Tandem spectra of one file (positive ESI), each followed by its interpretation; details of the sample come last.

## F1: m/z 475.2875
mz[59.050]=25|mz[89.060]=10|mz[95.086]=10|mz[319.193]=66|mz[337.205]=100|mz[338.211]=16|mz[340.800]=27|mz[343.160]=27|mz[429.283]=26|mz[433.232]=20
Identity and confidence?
Losses from the precursor: CH2O2 to 429.283. Low-mass fragments fit 95.086 C7H11+, 89.060 C4H9O2+. Elutes at 30.5 min.

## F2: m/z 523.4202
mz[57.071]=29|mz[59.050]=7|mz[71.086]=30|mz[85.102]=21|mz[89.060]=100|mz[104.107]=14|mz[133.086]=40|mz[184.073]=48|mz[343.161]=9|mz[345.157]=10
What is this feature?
Low-mass fragments fit 133.086 C6H13O3+, 104.107 C5H14NO+, 89.060 C4H9O2+, 85.102 C6H13+, 71.086 C5H11+, 59.050 C3H7O+. Possible markers: 133.086 (polyethylene glycol unit), 89.060 (polyethylene glycol unit). Elutes at 30.1 min.

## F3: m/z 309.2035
mz[57.034]=7 [C3H5O+]|mz[59.050]=73 [C3H7O+]|mz[107.049]=3|mz[111.042]=4 [C4H8NaO2+]|mz[111.117]=3 [C8H15+]|mz[117.091]=12 [C6H13O2+]|mz[181.086]=6|mz[221.151]=6 [C12H22NaO2+ (C4H8O2 lost)]|mz[294.835]=6|mz[309.203]=100 [precursor]
What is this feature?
Tentatively 2,2,4-Trimethyl-1,3-pentadienol diisobutyrate, CC(C)C(=O)OCC(C)(C)C(OC(=O)C(C)C)C(C)C (C16H30O4, [M+Na]+). Elutes at 30.4 min.
Ranked candidates for C16H30O4 [M+Na]+: 2,2,4-Trimethyl-1,3-pentadienol diisobutyrate, CC(C)C(=O)OCC(C)(C)C(OC(=O)C(C)C)C(C)C 0.52; not listed 0.48

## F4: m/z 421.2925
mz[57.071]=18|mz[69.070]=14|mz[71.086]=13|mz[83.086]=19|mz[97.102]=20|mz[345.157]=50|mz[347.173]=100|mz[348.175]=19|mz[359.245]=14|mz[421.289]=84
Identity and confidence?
Low-mass fragments fit 97.102 C7H13+, 83.086 C6H11+, 71.086 C5H11+, 69.070 C5H9+. Elutes at 30.9 min.

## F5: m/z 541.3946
mz[57.034]=8 [C3H5O+]|mz[57.071]=8 [C4H9+]|mz[59.050]=100 [C3H7O+]|mz[71.086]=9 [C5H11+]|mz[81.070]=12 [C6H9+]|mz[89.060]=34 [C4H9O2+]|mz[101.060]=19 [C5H9O2+]|mz[117.091]=19 [C6H13O2+]|mz[133.085]=16 [C6H13O3+]|mz[221.951]=13
Best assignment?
Likely PPG (9), CC(O)COC(C)COC(C)COC(C)COC(C)COC(C)COC(C)COC(C)COC(C)CO or a close isomer (C27H56O10, [M+H]+). Class: Organooxygen compounds. Elutes at 30.6 min.
Ranked candidates for C27H56O10 [M+H]+: PPG (9), CC(O)COC(C)COC(C)COC(C)COC(C)COC(C)COC(C)COC(C)COC(C)CO 0.50; not listed 0.50

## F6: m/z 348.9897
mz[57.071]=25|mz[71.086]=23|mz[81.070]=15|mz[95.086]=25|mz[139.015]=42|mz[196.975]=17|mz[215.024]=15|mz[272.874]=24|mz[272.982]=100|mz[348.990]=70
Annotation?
Ion formula C9H18Cl3NaO4P+; adduct and structure open. Elutes at 31.0 min.

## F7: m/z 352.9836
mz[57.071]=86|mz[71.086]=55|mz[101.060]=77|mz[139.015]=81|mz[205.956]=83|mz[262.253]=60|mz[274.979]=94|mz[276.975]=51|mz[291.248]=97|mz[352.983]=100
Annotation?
Low-mass fragments fit 101.060 C5H9O2+, 71.086 C5H11+. Elutes at 30.8 min.

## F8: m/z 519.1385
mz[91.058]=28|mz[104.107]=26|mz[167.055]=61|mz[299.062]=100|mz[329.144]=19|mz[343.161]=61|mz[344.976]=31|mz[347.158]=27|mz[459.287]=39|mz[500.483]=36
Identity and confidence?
Likely metal adduct ion. Elutes at 30.2 min.

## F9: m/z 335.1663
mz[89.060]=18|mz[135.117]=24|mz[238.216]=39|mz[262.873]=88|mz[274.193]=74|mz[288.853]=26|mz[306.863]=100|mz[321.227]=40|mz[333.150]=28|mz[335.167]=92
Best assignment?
Low-mass fragments fit 135.117 C10H15+, 89.060 C4H9O2+. Possible markers: 89.060 (polyethylene glycol unit). Elutes at 30.7 min.

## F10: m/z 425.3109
mz[57.034]=9 [C3H5O+]|mz[57.071]=3|mz[59.050]=100 [C3H7O+]|mz[67.034]=5|mz[69.071]=3|mz[89.060]=5 [C4H9O2+ from *COC(C)CO]|mz[101.060]=12 [C5H9O2+]|mz[117.091]=20 [C6H13O2+]|mz[133.086]=3|mz[365.194]=8
What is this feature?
[M+H]+ of C21H44O8, probably PPG (7), CC(O)COC(C)COC(C)COC(C)COC(C)COC(C)COC(C)CO. Class: Organooxygen compounds. Elutes at 30.5 min.
Ranked candidates for C21H44O8 [M+H]+: PPG (7), CC(O)COC(C)COC(C)COC(C)COC(C)COC(C)COC(C)CO 0.71; not listed 0.29

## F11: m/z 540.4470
mz[57.071]=26 [C4H9+]|mz[59.050]=37 [C3H7O+]|mz[67.094]=10|mz[71.086]=26 [C5H11+]|mz[85.102]=16 [C6H13+]|mz[87.045]=6 [C4H7O2+]|mz[89.060]=100|mz[117.092]=12 [C6H13O2+]|mz[133.086]=44|mz[177.112]=12
What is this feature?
[M+NH4]+ of C28H58O8; a weak lead is CCCCCCCCCCCCCCOCCOCCOCCOCCOCCOCCOCCO or something close to it. Elutes at 30.3 min.
Ranked candidates for C28H58O8 [M+NH4]+: CCCCCCCCCCCCCCOCCOCCOCCOCCOCCOCCOCCO 0.29; CCCCCCCCCCCCOCC(C)OCC(C)OCCOCCOCCOCCOCCO 0.17; CCCCCCCCCCCCCOCC(C)OCCOCCOCCOCCOCCOCCO 0.10; not listed 0.44

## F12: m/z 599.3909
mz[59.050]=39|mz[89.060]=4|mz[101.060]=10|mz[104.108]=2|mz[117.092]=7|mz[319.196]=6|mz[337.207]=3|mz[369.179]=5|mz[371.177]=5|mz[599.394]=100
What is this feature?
Low-mass fragments fit 117.092 C6H13O2+, 104.108 C5H14NO+, 101.060 C5H9O2+, 89.060 C4H9O2+. Elutes at 30.1 min.

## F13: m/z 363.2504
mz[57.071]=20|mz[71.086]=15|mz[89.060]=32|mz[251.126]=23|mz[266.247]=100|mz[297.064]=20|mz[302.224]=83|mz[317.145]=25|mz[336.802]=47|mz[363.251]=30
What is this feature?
Ion C20H36NaO4+, likely [M+Na]+ of C20H36O4; structure open. Elutes at 30.6 min.

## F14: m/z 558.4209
mz[57.034]=5 [C3H5O+]|mz[59.050]=100 [C3H7O+]|mz[89.060]=6 [C4H9O2+ from *COC(C)CO]|mz[104.107]=12|mz[117.091]=25 [C6H13O2+]|mz[175.133]=3|mz[343.162]=4|mz[362.783]=4|mz[499.281]=4|mz[554.523]=3
Identity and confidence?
[M+NH4]+ of C27H56O10, probably PPG (9), CC(O)COC(C)COC(C)COC(C)COC(C)COC(C)COC(C)COC(C)COC(C)CO. Elutes at 30.2 min.
Ranked candidates for C27H56O10 [M+NH4]+: PPG (9), CC(O)COC(C)COC(C)COC(C)COC(C)COC(C)COC(C)COC(C)COC(C)CO 0.89; not listed 0.11

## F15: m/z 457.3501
mz[59.050]=3 [C3H7O+]|mz[129.052]=5 [C4H10NaO3+]|mz[222.935]=1|mz[457.349]=100 [precursor]
Annotation?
Ion C24H50NaO6+, likely [M+Na]+ of C24H50O6; structure open. Another ion of the same compound would help confirm this. Elutes at 30.7 min.

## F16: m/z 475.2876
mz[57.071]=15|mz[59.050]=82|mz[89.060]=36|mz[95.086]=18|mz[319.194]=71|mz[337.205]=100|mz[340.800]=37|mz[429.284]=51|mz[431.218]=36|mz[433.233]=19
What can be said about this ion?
Losses from the precursor: CH2O2 to 429.284. Low-mass fragments fit 95.086 C7H11+, 89.060 C4H9O2+. Possible markers: 89.060 (polyethylene glycol unit). Elutes at 30.8 min.

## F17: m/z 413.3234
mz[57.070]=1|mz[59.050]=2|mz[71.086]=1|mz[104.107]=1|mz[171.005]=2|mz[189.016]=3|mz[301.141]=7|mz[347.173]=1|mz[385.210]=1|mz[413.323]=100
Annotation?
Low-mass fragments fit 104.107 C5H14NO+, 71.086 C5H11+, 57.070 C4H9+. Elutes at 30.5 min.

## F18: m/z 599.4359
mz[57.034]=5 [C3H5O+]|mz[59.050]=100 [C3H7O+]|mz[89.060]=8 [C4H9O2+]|mz[101.060]=19 [C5H9O2+]|mz[104.107]=4|mz[115.076]=4|mz[117.091]=20 [C6H13O2+]|mz[319.194]=13|mz[337.205]=14|mz[343.161]=5 [C13H27O10+]
Which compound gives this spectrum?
[M+H]+ of C30H62O11; a weak lead is CC(O)COC(C)COC(C)COC(C)COC(C)COCC(C)OCC(C)OCC(C)OCC(C)OCC(C)O or something close to it. Elutes at 30.2 min.
Ranked candidates for C30H62O11 [M+H]+: PPG (10), CC(O)COC(C)COC(C)COC(C)COC(C)COC(C)COC(C)COC(C)COC(C)COC(C)CO 0.30; CC(O)COC(C)COC(C)COC(C)COC(C)COCC(C)OCC(C)OCC(C)OCC(C)OCC(C)O 0.13; not listed 0.57

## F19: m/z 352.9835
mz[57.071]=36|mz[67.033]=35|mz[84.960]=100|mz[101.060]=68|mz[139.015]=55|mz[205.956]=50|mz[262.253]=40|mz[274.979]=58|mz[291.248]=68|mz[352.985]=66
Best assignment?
Low-mass fragments fit 101.060 C5H9O2+. Elutes at 30.1 min.

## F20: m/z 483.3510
mz[57.034]=10 [C3H5O+]|mz[59.050]=100 [C3H7O+]|mz[86.097]=8|mz[89.060]=12 [C4H9O2+]|mz[101.060]=19 [C5H9O2+]|mz[104.107]=97|mz[105.111]=10|mz[117.091]=22 [C6H13O2+]|mz[184.073]=15 [C9H12O4+•]|mz[311.257]=13
Identity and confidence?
Ion C24H51O9+, likely [M+H]+ of C24H50O9; structure open. Elutes at 30.1 min.
Ranked candidates for C24H50O9 [M+H]+: PPG (8), CC(O)COC(C)COC(C)COC(C)COC(C)COC(C)COC(C)COC(C)CO 0.30; CC(O)COC(C)COC(C)COC(C)COCC(C)OCC(C)OCC(C)OCC(C)O 0.09; not listed 0.61

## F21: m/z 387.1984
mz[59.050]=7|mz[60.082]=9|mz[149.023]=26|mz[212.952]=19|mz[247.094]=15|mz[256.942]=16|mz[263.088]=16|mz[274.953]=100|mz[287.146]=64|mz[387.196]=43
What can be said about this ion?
Unknown. Elutes at 30.2 min.

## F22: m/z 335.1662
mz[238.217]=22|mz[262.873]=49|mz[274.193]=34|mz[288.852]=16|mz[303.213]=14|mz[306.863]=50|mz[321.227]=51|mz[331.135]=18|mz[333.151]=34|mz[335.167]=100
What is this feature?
Unknown. Elutes at 30.3 min.

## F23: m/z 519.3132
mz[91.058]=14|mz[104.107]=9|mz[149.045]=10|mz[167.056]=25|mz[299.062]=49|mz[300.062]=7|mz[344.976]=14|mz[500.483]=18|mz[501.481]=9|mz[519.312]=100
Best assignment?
Likely siloxane background ion. This scan alone may not settle the call. Elutes at 31.0 min.

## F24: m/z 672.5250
mz[57.071]=24 [C4H9+]|mz[59.050]=17 [C3H7O+]|mz[71.086]=22 [C5H11+]|mz[85.102]=19 [C6H13+]|mz[87.045]=7 [C4H7O2+]|mz[89.060]=100 [C4H9O2+]|mz[101.060]=8 [C5H9O2+]|mz[104.107]=7|mz[133.086]=43 [C6H13O3+]|mz[177.112]=9 [C8H17O4+]
Identity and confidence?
[M+NH4]+ of C34H70O11; a weak lead is CCCCCCCCCCCCCCOCCOCCOCCOCCOCCOCCOCCOCCOCCOCCO or something close to it. Elutes at 30.7 min.
Ranked candidates for C34H70O11 [M+NH4]+: CCCCCCCCCCCCCCOCCOCCOCCOCCOCCOCCOCCOCCOCCOCCO 0.59; not listed 0.41

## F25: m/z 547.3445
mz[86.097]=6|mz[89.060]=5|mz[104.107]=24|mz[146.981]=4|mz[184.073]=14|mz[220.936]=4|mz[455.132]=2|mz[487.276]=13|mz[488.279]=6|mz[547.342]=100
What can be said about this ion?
Low-mass fragments fit 104.107 C5H14NO+, 89.060 C4H9O2+, 86.097 C5H12N+. Possible markers: 104.107 (choline), 89.060 (polyethylene glycol unit). Elutes at 30.9 min.

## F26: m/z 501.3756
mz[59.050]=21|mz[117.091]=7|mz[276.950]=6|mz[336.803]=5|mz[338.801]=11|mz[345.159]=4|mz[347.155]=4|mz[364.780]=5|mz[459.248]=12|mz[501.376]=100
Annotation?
Ion formula probably C26H54NaO7+. Another ion of the same compound would help confirm this. Elutes at 30.6 min.

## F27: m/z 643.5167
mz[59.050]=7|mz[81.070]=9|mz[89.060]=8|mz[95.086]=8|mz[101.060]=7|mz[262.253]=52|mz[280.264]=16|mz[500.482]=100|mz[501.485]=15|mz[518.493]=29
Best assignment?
Ion formula C36H72N2O5P+; adduct and structure open. Elutes at 30.5 min.

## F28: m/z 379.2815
mz[67.055]=15 [C5H7+]|mz[81.070]=14 [C6H9+]|mz[93.070]=11 [C7H9+]|mz[95.086]=11 [C7H11+]|mz[105.070]=10 [C8H9+]|mz[107.086]=10 [C8H11+]|mz[131.086]=12 [C10H11+]|mz[270.877]=18|mz[338.801]=30|mz[379.282]=100 [precursor]
Which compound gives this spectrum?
Ion formula probably C21H40NaO4+. This scan alone may not settle the call. Elutes at 30.9 min.

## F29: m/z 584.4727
mz[57.071]=26 [C4H9+]|mz[59.050]=4 [C3H7O+]|mz[71.086]=21 [C5H11+]|mz[73.065]=6 [C4H9O+]|mz[85.102]=17 [C6H13+]|mz[87.045]=4 [C4H7O2+]|mz[89.060]=100 [C4H9O2+]|mz[101.060]=25 [C5H9O2+]|mz[133.086]=43 [C6H13O3+]|mz[177.112]=8 [C8H17O4+]
Which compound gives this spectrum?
[M+NH4]+ of C30H62O9; a weak lead is CCCCCCCCCCCCCCOCCOCCOCCOCCOCCOCCOCCOCCO or something close to it. Elutes at 30.4 min.
Ranked candidates for C30H62O9 [M+NH4]+: CCCCCCCCCCCCCCOCCOCCOCCOCCOCCOCCOCCOCCO 0.59; not listed 0.41

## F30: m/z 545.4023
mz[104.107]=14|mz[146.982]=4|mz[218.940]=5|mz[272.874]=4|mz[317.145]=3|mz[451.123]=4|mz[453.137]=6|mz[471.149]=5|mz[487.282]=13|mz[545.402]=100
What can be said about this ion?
Low-mass fragments fit 104.107 C5H14NO+. Possible markers: 104.107 (choline). Elutes at 30.9 min.

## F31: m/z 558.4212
mz[57.034]=5 [C3H5O+]|mz[59.050]=100 [C3H7O+]|mz[89.060]=10 [C4H9O2+]|mz[104.107]=3|mz[115.075]=4 [C6H11O2+]|mz[117.091]=29 [C6H13O2+]|mz[175.133]=4 [C9H19O3+]|mz[247.826]=3|mz[289.061]=3|mz[518.346]=4
Annotation?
Tentatively PPG (9), CC(O)COC(C)COC(C)COC(C)COC(C)COC(C)COC(C)COC(C)COC(C)CO (C27H56O10, [M+NH4]+). Elutes at 31.0 min.
Ranked candidates for C27H56O10 [M+NH4]+: PPG (9), CC(O)COC(C)COC(C)COC(C)COC(C)COC(C)COC(C)COC(C)COC(C)CO 0.57; not listed 0.43

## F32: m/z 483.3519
mz[57.034]=9 [C3H5O+]|mz[59.050]=100 [C3H7O+]|mz[86.097]=5|mz[89.060]=11 [C4H9O2+]|mz[101.060]=17 [C5H9O2+]|mz[104.107]=54|mz[117.091]=22 [C6H13O2+]|mz[133.086]=6 [C6H13O3+]|mz[184.073]=7|mz[311.258]=12
What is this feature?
[M+H]+ of C24H50O9; a weak lead is CC(O)COC(C)COC(C)COC(C)COCC(C)OCC(C)OCC(C)OCC(C)O or something close to it. Class: Organooxygen compounds. Elutes at 30.9 min.
Ranked candidates for C24H50O9 [M+H]+: PPG (8), CC(O)COC(C)COC(C)COC(C)COC(C)COC(C)COC(C)COC(C)CO 0.30; CC(O)COC(C)COC(C)COC(C)COCC(C)OCC(C)OCC(C)OCC(C)O 0.09; not listed 0.61

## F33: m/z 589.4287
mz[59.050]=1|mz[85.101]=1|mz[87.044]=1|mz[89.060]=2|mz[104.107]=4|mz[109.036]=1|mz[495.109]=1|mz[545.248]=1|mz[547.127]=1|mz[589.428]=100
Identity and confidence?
Ion formula probably C30H62NaO9+. Another ion of the same compound would help confirm this. Elutes at 30.7 min.

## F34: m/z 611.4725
mz[57.071]=24 [C4H9+]|mz[59.050]=12 [C3H7O+]|mz[71.086]=27 [C5H11+]|mz[85.102]=16 [C6H13+]|mz[87.045]=6 [C4H7O2+]|mz[89.060]=100 [C4H9O2+]|mz[104.107]=8|mz[133.086]=32 [C6H13O3+]|mz[177.112]=8 [C8H17O4+]|mz[266.982]=6
What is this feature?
[M+H]+ of C32H66O10; a weak lead is CCCCCCCCCCCCCCOCCOCCOCCOCCOCCOCCOCCOCCOCCO or something close to it. Elutes at 30.5 min.
Ranked candidates for C32H66O10 [M+H]+: CCCCCCCCCCCCCCOCCOCCOCCOCCOCCOCCOCCOCCOCCO 0.54; not listed 0.46

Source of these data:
Source: Bathymodiolus childressi
Mass spectrometer: Q Exactive
Preparation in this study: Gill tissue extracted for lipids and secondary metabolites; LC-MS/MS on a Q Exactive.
Material: gill tissue
Dataset: Bathymodiolus comp
Keywords: metabolomics
